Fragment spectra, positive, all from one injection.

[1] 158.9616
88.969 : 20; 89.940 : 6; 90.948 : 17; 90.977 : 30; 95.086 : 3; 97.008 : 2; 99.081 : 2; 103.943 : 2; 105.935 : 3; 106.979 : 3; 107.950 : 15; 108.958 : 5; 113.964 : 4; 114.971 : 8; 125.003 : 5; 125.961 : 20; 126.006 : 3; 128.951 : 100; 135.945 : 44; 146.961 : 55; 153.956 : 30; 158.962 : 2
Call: Likely inorganic or metal-containing ion. Retention 1.9 min.

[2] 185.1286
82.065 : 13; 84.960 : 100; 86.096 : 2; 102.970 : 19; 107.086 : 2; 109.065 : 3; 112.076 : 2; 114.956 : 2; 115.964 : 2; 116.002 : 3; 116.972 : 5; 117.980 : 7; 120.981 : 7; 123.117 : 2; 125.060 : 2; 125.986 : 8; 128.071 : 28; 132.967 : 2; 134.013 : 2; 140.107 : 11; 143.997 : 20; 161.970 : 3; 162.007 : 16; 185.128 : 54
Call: Precursor loses CH3NO to 140.107. Ion formula C9H17N2O2+; adduct and structure open. This scan alone may not settle the call. Some main peaks are unassigned, so the spectrum may be mixed. Retention 1.9 min.

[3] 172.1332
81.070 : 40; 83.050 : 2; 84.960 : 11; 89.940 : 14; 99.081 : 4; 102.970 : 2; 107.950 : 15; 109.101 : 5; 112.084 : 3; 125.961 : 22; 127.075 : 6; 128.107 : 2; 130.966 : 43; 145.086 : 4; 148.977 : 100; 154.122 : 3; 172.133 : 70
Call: Precursor loses C3H9NO2 to 81.070. Ion formula C9H18NO2+; adduct and structure open. Some main peaks are unassigned, so the spectrum may be mixed. Retention 2.0 min.

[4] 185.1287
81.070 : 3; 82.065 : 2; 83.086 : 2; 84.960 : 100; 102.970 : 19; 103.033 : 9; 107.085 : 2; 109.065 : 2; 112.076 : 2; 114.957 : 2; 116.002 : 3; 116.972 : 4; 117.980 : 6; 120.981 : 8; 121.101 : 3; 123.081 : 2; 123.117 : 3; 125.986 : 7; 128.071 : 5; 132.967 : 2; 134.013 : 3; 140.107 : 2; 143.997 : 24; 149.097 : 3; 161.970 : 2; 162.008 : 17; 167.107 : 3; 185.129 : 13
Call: Ion formula C9H17N2O2+; adduct and structure open. This scan alone may not settle the call. Some main peaks are unassigned, so the spectrum may be mixed. Retention 2.0 min.

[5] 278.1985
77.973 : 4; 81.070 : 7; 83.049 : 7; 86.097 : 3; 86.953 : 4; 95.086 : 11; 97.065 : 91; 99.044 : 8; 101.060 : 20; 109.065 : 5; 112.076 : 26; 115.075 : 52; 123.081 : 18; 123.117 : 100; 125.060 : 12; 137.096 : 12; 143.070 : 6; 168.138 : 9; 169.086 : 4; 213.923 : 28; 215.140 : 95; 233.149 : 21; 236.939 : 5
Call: Unassigned. Retention 2.0 min.

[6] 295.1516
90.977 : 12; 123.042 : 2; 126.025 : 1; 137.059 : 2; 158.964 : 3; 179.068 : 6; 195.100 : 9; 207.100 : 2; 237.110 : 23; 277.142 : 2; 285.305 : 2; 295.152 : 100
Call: Tentative composition C14H24NaO5+. Retention 2.1 min.

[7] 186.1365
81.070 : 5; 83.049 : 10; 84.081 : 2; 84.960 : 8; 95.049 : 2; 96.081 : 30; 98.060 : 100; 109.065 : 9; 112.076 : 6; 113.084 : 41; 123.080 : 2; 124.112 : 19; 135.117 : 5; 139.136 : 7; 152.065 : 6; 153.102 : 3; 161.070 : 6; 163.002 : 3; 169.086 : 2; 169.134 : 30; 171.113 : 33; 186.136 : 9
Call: Fragments with one fitting formula: 124.112 C8H14N+, 112.076 C6H10NO+. Retention 2.1 min.

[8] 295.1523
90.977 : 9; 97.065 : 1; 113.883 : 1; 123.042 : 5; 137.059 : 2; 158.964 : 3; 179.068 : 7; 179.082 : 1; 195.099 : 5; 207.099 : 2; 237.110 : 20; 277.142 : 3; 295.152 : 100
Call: Precursor loses H2O to 277.142. Tentative composition C14H24NaO5+. Retention 2.2 min.

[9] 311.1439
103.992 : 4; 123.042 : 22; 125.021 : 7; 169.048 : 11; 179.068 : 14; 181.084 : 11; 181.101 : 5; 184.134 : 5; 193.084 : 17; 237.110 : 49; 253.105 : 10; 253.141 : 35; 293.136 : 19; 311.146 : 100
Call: No annotation. Retention 2.3 min.

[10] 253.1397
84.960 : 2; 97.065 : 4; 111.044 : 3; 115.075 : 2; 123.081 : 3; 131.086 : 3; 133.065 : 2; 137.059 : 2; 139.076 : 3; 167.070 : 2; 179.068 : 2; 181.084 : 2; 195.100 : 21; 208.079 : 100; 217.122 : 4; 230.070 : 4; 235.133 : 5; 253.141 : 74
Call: Tentative composition C12H22NaO4+. This scan alone may not settle the call. Retention 2.3 min.

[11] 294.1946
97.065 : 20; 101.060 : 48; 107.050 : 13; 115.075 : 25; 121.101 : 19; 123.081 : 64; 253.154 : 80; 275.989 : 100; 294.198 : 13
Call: Fragments with one fitting formula: 121.101 C9H13+, 101.060 C5H9O2+. Retention 2.3 min.

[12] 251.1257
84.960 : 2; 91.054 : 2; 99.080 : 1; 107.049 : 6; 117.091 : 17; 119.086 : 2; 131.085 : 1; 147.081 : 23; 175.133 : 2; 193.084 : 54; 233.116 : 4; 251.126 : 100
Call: Likely formula C12H20O4 ([M+Na]+, ion C12H20NaO4+). This scan alone may not settle the call. Retention 2.4 min.

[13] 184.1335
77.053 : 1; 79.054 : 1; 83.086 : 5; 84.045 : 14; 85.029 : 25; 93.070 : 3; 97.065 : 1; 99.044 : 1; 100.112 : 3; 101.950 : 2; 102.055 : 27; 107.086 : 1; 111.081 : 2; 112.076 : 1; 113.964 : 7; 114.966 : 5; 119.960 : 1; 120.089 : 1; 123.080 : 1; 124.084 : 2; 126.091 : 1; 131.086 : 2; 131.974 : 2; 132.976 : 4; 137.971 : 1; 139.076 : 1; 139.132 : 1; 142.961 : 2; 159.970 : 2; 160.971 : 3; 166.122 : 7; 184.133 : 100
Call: Precursor loses H2O to 166.122, C3H9NO2 to 93.070. Likely formula C10H17NO2 ([M+H]+, ion C10H18NO2+). Retention 2.4 min.

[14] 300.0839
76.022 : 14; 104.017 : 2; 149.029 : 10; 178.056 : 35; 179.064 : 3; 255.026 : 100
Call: Precursor loses C2H7N to 255.026. Likely formula C12H17N3O2S2 ([M+H]+, ion C12H18N3O2S2+). Retention 2.5 min.

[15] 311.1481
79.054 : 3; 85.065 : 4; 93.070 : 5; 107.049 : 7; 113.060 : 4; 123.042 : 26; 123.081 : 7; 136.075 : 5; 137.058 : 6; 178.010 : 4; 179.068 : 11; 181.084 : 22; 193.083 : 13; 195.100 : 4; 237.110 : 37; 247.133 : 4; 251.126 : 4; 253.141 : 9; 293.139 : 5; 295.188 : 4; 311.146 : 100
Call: Precursor loses H2O to 293.139, C2H4O2 to 251.126, CH2O2 + H2O to 247.133. Likely formula C14H24O6 ([M+Na]+, ion C14H24NaO6+). Retention 2.5 min.

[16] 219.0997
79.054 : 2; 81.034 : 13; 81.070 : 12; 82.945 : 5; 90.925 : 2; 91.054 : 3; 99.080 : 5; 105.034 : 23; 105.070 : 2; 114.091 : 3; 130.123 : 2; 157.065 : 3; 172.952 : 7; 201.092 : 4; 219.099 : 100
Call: Likely Loliolide, CC1(C)CC(O)CC2(C)OC(=O)C=C12 (C11H16O3, [M+Na]+). This ion alone may not settle the call. Retention 2.5 min.

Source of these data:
Organism: Marinobacter
Instrument: Q Exactive
Preparation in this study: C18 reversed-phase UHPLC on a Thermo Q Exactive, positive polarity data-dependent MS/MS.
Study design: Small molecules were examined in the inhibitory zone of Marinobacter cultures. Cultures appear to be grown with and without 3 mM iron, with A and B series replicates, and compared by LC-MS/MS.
Title: Bacterial inhibitory zone exp 20190118
